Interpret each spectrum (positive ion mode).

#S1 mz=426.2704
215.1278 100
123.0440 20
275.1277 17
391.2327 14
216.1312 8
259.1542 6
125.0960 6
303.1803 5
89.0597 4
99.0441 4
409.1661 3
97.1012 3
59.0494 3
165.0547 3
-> Ion C19H40NO9+, likely [M+NH4]+ of C19H36O9; structure open. Observed at 246 s.
Peak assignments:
m/z 89.0597 C4H9O2+
m/z 123.0440 C7H7O2+
m/z 125.0960 C8H13O+
m/z 215.1278 C11H19O4+
m/z 391.2327 C19H35O8+ (H2O + NH3 lost)
Structure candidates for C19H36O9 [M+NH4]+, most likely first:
O=C(O)CCCCCCCC(=O)OCCOCCOCCOCCOCCO (in silico) (0.20)
not listed (0.80)

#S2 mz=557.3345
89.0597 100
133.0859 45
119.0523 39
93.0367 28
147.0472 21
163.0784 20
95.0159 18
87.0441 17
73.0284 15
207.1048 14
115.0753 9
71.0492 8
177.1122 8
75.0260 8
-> Small ions: 133.0859 C6H13O3+, 115.0753 C6H11O2+, 89.0597 C4H9O2+, 87.0441 C4H7O2+, 73.0284 C3H5O2+, 71.0492 C4H7O+. Often a marker: 133.0859 (polyethylene glycol unit), 89.0597 (polyethylene glycol unit); isomers are possible. Candidate ion formulas, none certain: C26H53O10S+ (score 0.13, explains 96%). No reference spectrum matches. Observed at 246 s.

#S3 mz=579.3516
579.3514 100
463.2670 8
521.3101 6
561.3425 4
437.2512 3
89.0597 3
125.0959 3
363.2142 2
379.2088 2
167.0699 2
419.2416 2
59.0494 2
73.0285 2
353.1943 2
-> Small ions: 125.0959 C8H13O+, 89.0597 C4H9O2+, 73.0285 C3H5O2+, 59.0494 C3H7O+. Often a marker: 89.0597 (polyethylene glycol unit); isomers are possible. Formula: undetermined. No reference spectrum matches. Observed at 291 s.

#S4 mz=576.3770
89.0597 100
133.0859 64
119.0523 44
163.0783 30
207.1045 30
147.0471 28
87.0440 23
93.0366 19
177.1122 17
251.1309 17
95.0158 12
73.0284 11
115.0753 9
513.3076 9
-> Small ions: 133.0859 C6H13O3+, 115.0753 C6H11O2+, 89.0597 C4H9O2+, 87.0440 C4H7O2+, 73.0284 C3H5O2+. Often a marker: 133.0859 (polyethylene glycol unit), 89.0597 (polyethylene glycol unit); isomers are possible. Formula: undetermined. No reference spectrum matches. Observed at 242 s.

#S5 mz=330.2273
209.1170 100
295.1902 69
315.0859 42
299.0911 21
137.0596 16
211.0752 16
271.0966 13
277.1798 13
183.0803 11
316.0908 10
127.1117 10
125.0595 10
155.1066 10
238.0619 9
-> Ion C17H32NO5+, likely [M+NH4]+ of C17H28O5; structure open. Some main peaks are unassigned, so the spectrum may be mixed. Observed at 257 s.

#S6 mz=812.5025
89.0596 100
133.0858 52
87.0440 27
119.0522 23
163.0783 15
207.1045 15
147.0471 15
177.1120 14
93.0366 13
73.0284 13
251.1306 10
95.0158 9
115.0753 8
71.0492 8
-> Small ions: 133.0858 C6H13O3+, 115.0753 C6H11O2+, 89.0596 C4H9O2+, 87.0440 C4H7O2+, 73.0284 C3H5O2+, 71.0492 C4H7O+. Often a marker: 133.0858 (polyethylene glycol unit), 89.0596 (polyethylene glycol unit); isomers are possible. Formula: undetermined. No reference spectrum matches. Observed at 259 s.

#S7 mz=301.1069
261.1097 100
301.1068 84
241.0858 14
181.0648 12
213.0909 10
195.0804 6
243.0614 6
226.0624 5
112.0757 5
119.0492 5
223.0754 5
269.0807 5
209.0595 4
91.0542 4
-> Ion formula C17H17O5+; adduct and structure open. Observed at 269 s.

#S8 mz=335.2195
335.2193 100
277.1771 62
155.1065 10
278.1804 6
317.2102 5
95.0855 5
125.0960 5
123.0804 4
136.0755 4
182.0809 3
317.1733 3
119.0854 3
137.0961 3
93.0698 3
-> Tentative composition C18H32NaO4+. This spectrum alone may not be enough to confirm it. Observed at 260 s.
Peak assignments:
m/z 93.0698 C7H9+
m/z 95.0855 C7H11+
m/z 119.0854 C9H11+
m/z 123.0804 C8H11O+
m/z 125.0960 C8H13O+
m/z 137.0961 C9H13O+
m/z 155.1065 C9H15O2+
m/z 277.1771 C15H26NaO3+ (C3H6O lost)
m/z 335.2193 C18H32NaO4+ precursor

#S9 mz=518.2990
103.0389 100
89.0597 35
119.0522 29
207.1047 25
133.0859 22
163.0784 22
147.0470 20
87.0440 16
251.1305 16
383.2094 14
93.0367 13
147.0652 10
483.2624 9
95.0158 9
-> Small ions: 147.0652 C6H11O4+, 133.0859 C6H13O3+, 103.0389 C4H7O3+, 89.0597 C4H9O2+, 87.0440 C4H7O2+. Often a marker: 133.0859 (polyethylene glycol unit), 89.0597 (polyethylene glycol unit); isomers are possible. Candidate ion formulas, none certain: C22H48NO10S+ (score 0.09, explains 100%). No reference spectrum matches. Observed at 242 s.

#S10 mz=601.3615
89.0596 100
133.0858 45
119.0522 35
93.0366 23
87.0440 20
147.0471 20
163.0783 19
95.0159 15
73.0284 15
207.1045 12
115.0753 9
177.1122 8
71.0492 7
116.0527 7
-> Small ions: 133.0858 C6H13O3+, 115.0753 C6H11O2+, 89.0596 C4H9O2+, 87.0440 C4H7O2+, 73.0284 C3H5O2+, 71.0492 C4H7O+. Often a marker: 133.0858 (polyethylene glycol unit), 89.0596 (polyethylene glycol unit); isomers are possible. Candidate ion formulas, none certain: C28H57O11S+ (score 0.13, explains 94%). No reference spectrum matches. Observed at 249 s.

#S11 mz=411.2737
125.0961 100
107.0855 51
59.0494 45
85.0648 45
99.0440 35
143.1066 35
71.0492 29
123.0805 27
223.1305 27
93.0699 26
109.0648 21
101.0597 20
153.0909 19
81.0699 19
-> Ion C23H39O6+, likely [M+H]+ of C23H38O6; structure open. Observed at 270 s.
Peak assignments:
m/z 59.0494 C3H7O+
m/z 71.0492 C4H7O+
m/z 81.0699 C6H9+
m/z 85.0648 C5H9O+
m/z 93.0699 C7H9+
m/z 99.0440 C5H7O2+
m/z 101.0597 C5H9O2+
m/z 107.0855 C8H11+
m/z 109.0648 C7H9O+
m/z 123.0805 C8H11O+
m/z 125.0961 C8H13O+
m/z 143.1066 C8H15O2+
m/z 153.0909 C9H13O2+

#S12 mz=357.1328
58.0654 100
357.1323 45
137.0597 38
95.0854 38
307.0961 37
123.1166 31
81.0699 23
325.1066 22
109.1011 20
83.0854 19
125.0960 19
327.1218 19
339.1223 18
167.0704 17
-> Ion formula C20H21O6+; adduct and structure open. Observed at 282 s.
Peak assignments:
m/z 81.0699 C6H9+
m/z 83.0854 C6H11+
m/z 95.0854 C7H11+
m/z 109.1011 C8H13+
m/z 123.1166 C9H15+
m/z 125.0960 C8H13O+
m/z 137.0597 C8H9O2+
m/z 167.0704 C9H11O3+
m/z 307.0961 C19H15O4+ (CH6O2 lost)
m/z 325.1066 C19H17O5+ (CH4O lost)
m/z 327.1218 C19H19O5+ (CH2O lost)
m/z 339.1223 C20H19O5+ (H2O lost)
m/z 357.1323 C20H21O6+ precursor

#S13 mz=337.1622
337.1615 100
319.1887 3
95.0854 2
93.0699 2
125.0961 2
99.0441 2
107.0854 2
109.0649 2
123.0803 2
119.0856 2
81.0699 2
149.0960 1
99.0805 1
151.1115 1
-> Ion C16H26NaO6+, likely [M+Na]+ of C16H26O6; structure open. Observed at 281 s.
Peak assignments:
m/z 81.0699 C6H9+
m/z 93.0699 C7H9+
m/z 95.0854 C7H11+
m/z 99.0441 C5H7O2+
m/z 99.0805 C6H11O+
m/z 107.0854 C8H11+
m/z 109.0649 C7H9O+
m/z 119.0856 C9H11+
m/z 123.0803 C8H11O+
m/z 125.0961 C8H13O+
m/z 149.0960 C10H13O+
m/z 151.1115 C10H15O+
m/z 337.1615 C16H26NaO6+ precursor

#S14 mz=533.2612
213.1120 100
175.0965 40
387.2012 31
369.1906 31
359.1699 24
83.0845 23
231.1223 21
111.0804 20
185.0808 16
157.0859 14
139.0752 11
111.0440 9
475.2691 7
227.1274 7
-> Tentative composition C25H41O12+. Observed at 291 s.
Peak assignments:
m/z 111.0440 C6H7O2+
m/z 111.0804 C7H11O+
m/z 139.0752 C8H11O2+
m/z 157.0859 C8H13O3+
m/z 175.0965 C8H15O4+
m/z 185.0808 C9H13O4+
m/z 213.1120 C11H17O4+
m/z 227.1274 C12H19O4+
m/z 231.1223 C11H19O5+
m/z 359.1699 C17H27O8+
m/z 369.1906 C19H29O7+
m/z 387.2012 C19H31O8+

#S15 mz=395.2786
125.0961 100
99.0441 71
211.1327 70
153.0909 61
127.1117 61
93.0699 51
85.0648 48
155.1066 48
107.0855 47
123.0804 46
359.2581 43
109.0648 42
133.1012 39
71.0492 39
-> Ion formula C23H39O5+; adduct and structure open. This scan alone may not settle the call. Observed at 273 s.
Peak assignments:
m/z 71.0492 C4H7O+
m/z 85.0648 C5H9O+
m/z 93.0699 C7H9+
m/z 99.0441 C5H7O2+
m/z 107.0855 C8H11+
m/z 109.0648 C7H9O+
m/z 123.0804 C8H11O+
m/z 125.0961 C8H13O+
m/z 127.1117 C8H15O+
m/z 133.1012 C10H13+
m/z 153.0909 C9H13O2+
m/z 155.1066 C9H15O2+
m/z 211.1327 C12H19O3+
m/z 359.2581 C23H35O3+ (2 H2O lost)

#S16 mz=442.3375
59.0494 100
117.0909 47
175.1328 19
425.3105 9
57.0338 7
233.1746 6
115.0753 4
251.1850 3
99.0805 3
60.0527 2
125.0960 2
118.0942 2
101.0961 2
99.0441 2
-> Likely PPG (7), CC(O)COC(C)COC(C)COC(C)COC(C)COC(C)COC(C)CO (C21H44O8, [M+NH4]+). Class: Organooxygen compounds. Observed at 270 s.
Peak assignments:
m/z 57.0338 C3H5O+
m/z 59.0494 C3H7O+
m/z 117.0909 C6H13O2+
m/z 175.1328 C9H19O3+
m/z 233.1746 C12H25O4+
m/z 425.3105 C21H45O8+ (NH3 lost)
Structure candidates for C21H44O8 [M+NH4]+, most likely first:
PPG (7), CC(O)COC(C)COC(C)COC(C)COC(C)COC(C)COC(C)CO (0.85)
CC(O)COCC(C)OCC(C)OCC(C)OCC(C)OCC(C)OCC(C)O (0.03)
not listed (0.12)

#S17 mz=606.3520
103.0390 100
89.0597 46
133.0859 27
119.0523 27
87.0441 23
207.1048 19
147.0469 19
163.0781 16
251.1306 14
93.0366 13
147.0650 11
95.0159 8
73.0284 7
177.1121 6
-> Small ions: 147.0650 C6H11O4+, 133.0859 C6H13O3+, 103.0390 C4H7O3+, 89.0597 C4H9O2+, 87.0441 C4H7O2+, 73.0284 C3H5O2+. Often a marker: 133.0859 (polyethylene glycol unit), 89.0597 (polyethylene glycol unit); isomers are possible. Formula: undetermined. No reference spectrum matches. Observed at 248 s.

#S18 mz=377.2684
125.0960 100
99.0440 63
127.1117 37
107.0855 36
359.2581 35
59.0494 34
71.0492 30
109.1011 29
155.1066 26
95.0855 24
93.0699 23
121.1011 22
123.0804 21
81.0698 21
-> Ion formula C23H37O4+; adduct and structure open. This scan alone may not settle the call. Observed at 274 s.
Peak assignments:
m/z 59.0494 C3H7O+
m/z 71.0492 C4H7O+
m/z 81.0698 C6H9+
m/z 93.0699 C7H9+
m/z 95.0855 C7H11+
m/z 99.0440 C5H7O2+
m/z 107.0855 C8H11+
m/z 109.1011 C8H13+
m/z 121.1011 C9H13+
m/z 123.0804 C8H11O+
m/z 125.0960 C8H13O+
m/z 127.1117 C8H15O+
m/z 155.1066 C9H15O2+
m/z 359.2581 C23H35O3+ (H2O lost)

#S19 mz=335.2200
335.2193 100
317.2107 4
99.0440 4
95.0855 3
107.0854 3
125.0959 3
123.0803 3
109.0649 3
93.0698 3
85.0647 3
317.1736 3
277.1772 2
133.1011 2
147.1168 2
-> Small ions: 147.1168 C11H15+, 133.1011 C10H13+, 125.0959 C8H13O+, 123.0803 C8H11O+, 109.0649 C7H9O+, 107.0854 C8H11+, 99.0440 C5H7O2+, 95.0855 C7H11+, 93.0698 C7H9+, 85.0647 C5H9O+. Formula: undetermined. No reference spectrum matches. Observed at 286 s.

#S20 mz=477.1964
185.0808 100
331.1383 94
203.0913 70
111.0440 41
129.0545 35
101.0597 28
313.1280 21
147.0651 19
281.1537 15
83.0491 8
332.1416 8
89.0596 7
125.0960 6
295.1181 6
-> [M+H]+ of C21H32O12; best candidate, uncertain: O=C(O)CCCCC(=O)OCC(COC(=O)CCCCC(=O)O)OC(=O)CCCCC(=O)O. Observed at 243 s.
Peak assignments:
m/z 83.0491 C5H7O+
m/z 89.0596 C4H9O2+
m/z 101.0597 C5H9O2+
m/z 111.0440 C6H7O2+
m/z 125.0960 C8H13O+
m/z 129.0545 C6H9O3+
m/z 147.0651 C6H11O4+
m/z 185.0808 C9H13O4+
m/z 203.0913 C9H15O5+
m/z 281.1537 C19H21O2+
m/z 295.1181 C15H19O6+
m/z 313.1280 C15H21O7+
m/z 331.1383 C15H23O8+
Structure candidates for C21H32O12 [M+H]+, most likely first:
O=C(O)CCCCC(=O)OCC(COC(=O)CCCCC(=O)O)OC(=O)CCCCC(=O)O (0.69)
not listed (0.31)

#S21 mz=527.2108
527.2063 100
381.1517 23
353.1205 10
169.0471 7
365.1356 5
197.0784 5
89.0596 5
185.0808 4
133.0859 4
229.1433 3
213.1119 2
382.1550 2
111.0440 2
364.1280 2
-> Small ions: 133.0859 C6H13O3+, 111.0440 C6H7O2+, 89.0596 C4H9O2+. Often a marker: 133.0859 (polyethylene glycol unit), 89.0596 (polyethylene glycol unit); isomers are possible. Formula: undetermined. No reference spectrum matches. Observed at 269 s.

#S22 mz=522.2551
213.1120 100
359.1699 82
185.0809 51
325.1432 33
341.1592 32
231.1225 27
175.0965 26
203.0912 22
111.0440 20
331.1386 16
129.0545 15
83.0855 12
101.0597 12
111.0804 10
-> Tentative composition C23H40NO12+. Observed at 269 s.
Peak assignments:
m/z 83.0855 C6H11+
m/z 101.0597 C5H9O2+
m/z 111.0440 C6H7O2+
m/z 111.0804 C7H11O+
m/z 129.0545 C6H9O3+
m/z 175.0965 C8H15O4+
m/z 185.0809 C9H13O4+
m/z 203.0912 C9H15O5+
m/z 213.1120 C11H17O4+
m/z 231.1225 C11H19O5+
m/z 331.1386 C15H23O8+
m/z 341.1592 C17H25O7+
m/z 359.1699 C17H27O8+

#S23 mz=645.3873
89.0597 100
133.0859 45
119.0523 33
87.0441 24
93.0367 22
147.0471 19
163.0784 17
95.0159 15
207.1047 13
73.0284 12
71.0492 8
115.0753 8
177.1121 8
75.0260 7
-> Small ions: 133.0859 C6H13O3+, 115.0753 C6H11O2+, 89.0597 C4H9O2+, 87.0441 C4H7O2+, 73.0284 C3H5O2+, 71.0492 C4H7O+. Often a marker: 133.0859 (polyethylene glycol unit), 89.0597 (polyethylene glycol unit); isomers are possible. Candidate ion formulas, none certain: C30H61O12S+ (score 0.13, explains 97%). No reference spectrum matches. Observed at 251 s.

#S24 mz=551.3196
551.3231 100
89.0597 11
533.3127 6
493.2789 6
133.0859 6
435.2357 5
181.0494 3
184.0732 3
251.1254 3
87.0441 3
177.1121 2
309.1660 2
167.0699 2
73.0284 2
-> Small ions: 133.0859 C6H13O3+, 89.0597 C4H9O2+, 87.0441 C4H7O2+, 73.0284 C3H5O2+. Often a marker: 133.0859 (polyethylene glycol unit), 89.0597 (polyethylene glycol unit); isomers are possible. Formula: undetermined. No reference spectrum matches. Observed at 255 s.

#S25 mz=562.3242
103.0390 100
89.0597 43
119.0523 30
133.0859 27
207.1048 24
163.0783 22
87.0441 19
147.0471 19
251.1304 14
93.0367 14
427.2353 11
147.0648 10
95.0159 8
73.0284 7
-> Small ions: 147.0648 C6H11O4+, 133.0859 C6H13O3+, 103.0390 C4H7O3+, 89.0597 C4H9O2+, 87.0441 C4H7O2+, 73.0284 C3H5O2+. Often a marker: 133.0859 (polyethylene glycol unit), 89.0597 (polyethylene glycol unit); isomers are possible. Formula: undetermined. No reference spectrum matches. Observed at 246 s.

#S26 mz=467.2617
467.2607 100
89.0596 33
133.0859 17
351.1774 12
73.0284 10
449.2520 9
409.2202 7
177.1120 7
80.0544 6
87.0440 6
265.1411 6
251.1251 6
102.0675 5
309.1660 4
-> Tentative composition C23H40NaO8+. Observed at 248 s.
Peak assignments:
m/z 73.0284 C3H5O2+
m/z 87.0440 C4H7O2+
m/z 89.0596 C4H9O2+
m/z 133.0859 C6H13O3+
m/z 177.1120 C8H17O4+
m/z 251.1251 C12H20NaO4+
m/z 265.1411 C13H22NaO4+
m/z 351.1774 C17H28NaO6+
m/z 409.2202 C20H34NaO7+ (C3H6O lost)
m/z 449.2520 C23H38NaO7+ (H2O lost)
m/z 467.2607 C23H40NaO8+ precursor

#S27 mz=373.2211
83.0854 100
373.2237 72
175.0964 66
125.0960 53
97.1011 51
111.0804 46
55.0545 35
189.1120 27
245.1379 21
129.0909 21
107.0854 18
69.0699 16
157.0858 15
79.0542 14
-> Tentative composition C19H33O7+. Observed at 260 s.
Peak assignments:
m/z 55.0545 C4H7+
m/z 69.0699 C5H9+
m/z 79.0542 C6H7+
m/z 83.0854 C6H11+
m/z 97.1011 C7H13+
m/z 107.0854 C8H11+
m/z 111.0804 C7H11O+
m/z 125.0960 C8H13O+
m/z 129.0909 C7H13O2+
m/z 157.0858 C8H13O3+
m/z 175.0964 C8H15O4+
m/z 189.1120 C9H17O4+
m/z 245.1379 C12H21O5+
m/z 373.2237 C19H33O7+ precursor

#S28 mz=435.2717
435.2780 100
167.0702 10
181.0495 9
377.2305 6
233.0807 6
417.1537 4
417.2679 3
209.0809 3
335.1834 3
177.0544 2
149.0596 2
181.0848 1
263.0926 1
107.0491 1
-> Small ions: 167.0702 C9H11O3+, 107.0491 C7H7O+. Formula: undetermined. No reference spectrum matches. Observed at 267 s.

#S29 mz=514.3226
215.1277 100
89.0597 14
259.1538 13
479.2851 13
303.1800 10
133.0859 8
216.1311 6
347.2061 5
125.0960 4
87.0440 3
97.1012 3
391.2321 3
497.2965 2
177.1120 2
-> Ion C23H48NO11+, likely [M+NH4]+ of C23H44O11; structure open. Observed at 254 s.
Peak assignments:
m/z 89.0597 C4H9O2+
m/z 125.0960 C8H13O+
m/z 133.0859 C6H13O3+
m/z 215.1277 C11H19O4+
m/z 259.1538 C13H23O5+
m/z 479.2851 C23H43O10+ (H2O + NH3 lost)
Structure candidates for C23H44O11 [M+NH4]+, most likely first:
O=C(O)CCCCCCCC(=O)OCCOCCOCCOCCOCCOCCOCCO (in silico) (0.15)
O=C(CCCCCCCC(=O)OCCOCCOCCOCCO)OCCOCCOCCO (in silico) (0.07)
not listed (0.78)

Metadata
Source given for the study: built environment
Instrument: Q Exactive
Material: plastic surface swab
Method: C18 positive ESI Q Exactive Plus
Setting: research building
Extract: 50% ethanol
Surface location: elevator_callButton
Study: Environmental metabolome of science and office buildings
